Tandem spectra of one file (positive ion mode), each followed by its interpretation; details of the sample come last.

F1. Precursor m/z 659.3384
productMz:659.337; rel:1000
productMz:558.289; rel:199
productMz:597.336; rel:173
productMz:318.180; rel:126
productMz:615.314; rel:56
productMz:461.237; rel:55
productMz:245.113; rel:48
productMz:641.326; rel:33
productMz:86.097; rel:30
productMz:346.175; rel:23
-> Mass differences fit H2O to 641.326. By mass alone: 86.097 C5H12N+. No formula scored well. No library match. Retention time: 2.2 min.

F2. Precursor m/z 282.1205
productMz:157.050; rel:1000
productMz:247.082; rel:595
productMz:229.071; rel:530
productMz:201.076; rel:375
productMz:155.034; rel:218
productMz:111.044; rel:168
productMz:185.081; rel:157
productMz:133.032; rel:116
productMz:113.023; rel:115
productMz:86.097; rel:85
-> By mass alone: 111.044 C6H7O2+, 86.097 C5H12N+. No formula scored well. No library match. Retention time: 2.0 min.

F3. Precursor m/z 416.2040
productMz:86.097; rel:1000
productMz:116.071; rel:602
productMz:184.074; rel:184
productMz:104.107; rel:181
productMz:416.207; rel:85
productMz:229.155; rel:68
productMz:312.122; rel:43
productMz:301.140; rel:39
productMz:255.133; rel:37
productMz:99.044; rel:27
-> By mass alone: 116.071 C5H10NO2+, 104.107 C5H14NO+, 86.097 C5H12N+. Formula candidates: C18H30N3O8+, score 0.27. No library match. Retention time: 2.2 min.

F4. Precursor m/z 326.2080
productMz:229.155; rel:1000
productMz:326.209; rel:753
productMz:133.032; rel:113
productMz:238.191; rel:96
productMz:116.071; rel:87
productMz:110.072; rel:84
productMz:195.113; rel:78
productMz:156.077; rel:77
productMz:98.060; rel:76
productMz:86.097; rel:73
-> [M+H]+ of C16H27N3O4; a weak lead is Pro-Pro-Ile, CCC(C)C(NC(=O)C1CCCN1C(=O)C1CCCN1)C(=O)O or something close to it. Class: Polypeptides. Retention time: 2.2 min.
Structure candidates for C16H27N3O4 [M+H]+, most likely first: 34% Pro-Pro-Ile, CCC(C)C(NC(=O)C1CCCN1C(=O)C1CCCN1)C(=O)O | 66% none of these
Peak formulas, by exact mass: 86.097: C5H12N+ | 98.060: C5H8NO+ | 110.072: C5H8N3+ | 116.071: C5H10NO2+ | 156.077: C6H10N3O2+ | 195.113: C10H15N2O2+ | 229.155: C11H21N2O3+ loss of C5H7NO | 238.191: C13H24N3O+ loss of C3H4O3 | 326.209: C16H28N3O4+ (precursor)

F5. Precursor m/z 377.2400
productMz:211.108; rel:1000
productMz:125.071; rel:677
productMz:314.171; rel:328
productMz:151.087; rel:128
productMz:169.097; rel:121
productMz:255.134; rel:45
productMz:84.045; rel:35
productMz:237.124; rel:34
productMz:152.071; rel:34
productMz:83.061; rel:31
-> By mass alone: 169.097 C8H13N2O2+, 151.087 C8H11N2O+, 125.071 C6H9N2O+. No formula scored well. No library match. Retention time: 0.7 min.

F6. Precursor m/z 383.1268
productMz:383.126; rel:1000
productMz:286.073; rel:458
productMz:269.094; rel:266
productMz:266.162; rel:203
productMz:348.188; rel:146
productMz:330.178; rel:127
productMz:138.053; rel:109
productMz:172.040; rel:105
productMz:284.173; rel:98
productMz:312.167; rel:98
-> No formula scored well. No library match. Retention time: 2.3 min.

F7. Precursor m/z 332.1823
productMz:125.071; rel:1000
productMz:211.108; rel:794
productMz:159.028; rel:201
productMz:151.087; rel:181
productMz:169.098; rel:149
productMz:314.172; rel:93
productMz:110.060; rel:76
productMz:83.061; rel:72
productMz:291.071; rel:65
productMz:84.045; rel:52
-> Likely formula C14H25N3O6 ([M+H]+, ion C14H26N3O6+). Retention time: 0.7 min.
Peak formulas, by exact mass: 83.061: C4H7N2+ | 84.045: C4H6NO+ | 110.060: C6H8NO+ | 125.071: C6H9N2O+ | 151.087: C8H11N2O+ | 159.028: C6H7O5+ | 169.098: C8H13N2O2+ | 211.108: C10H15N2O3+ | 314.172: C14H24N3O5+ loss of H2O

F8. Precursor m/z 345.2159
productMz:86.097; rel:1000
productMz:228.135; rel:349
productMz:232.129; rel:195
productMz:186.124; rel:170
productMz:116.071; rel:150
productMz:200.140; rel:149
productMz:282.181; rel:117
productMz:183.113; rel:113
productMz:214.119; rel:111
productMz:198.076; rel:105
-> By mass alone: 116.071 C5H10NO2+, 86.097 C5H12N+. No formula scored well. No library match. Retention time: 2.1 min.

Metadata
Sample origin: Mus musculus
Mass spectrometer: Q Exactive
Material: feces
Title: IHCair BSH mouse fecal QE
MassIVE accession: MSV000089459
